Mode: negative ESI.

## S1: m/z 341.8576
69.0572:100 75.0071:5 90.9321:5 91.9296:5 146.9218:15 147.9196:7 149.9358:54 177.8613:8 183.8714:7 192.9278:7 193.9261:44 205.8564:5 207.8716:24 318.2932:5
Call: Likely inorganic or metal-containing ion. Observed at 302 s. Collision energy 21.5.

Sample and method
Species: Solanum lycopersicum
Mass spectrometer: Thermo Q Exactive Plus Orbitrap
Study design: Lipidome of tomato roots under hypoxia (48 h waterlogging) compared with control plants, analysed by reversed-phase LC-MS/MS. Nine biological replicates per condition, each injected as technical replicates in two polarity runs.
Strain: Moneymaker
Method: C30 reversed phase, negative mode
Material: roots
Treatment: hypoxia (48 h waterlogging)
Extract: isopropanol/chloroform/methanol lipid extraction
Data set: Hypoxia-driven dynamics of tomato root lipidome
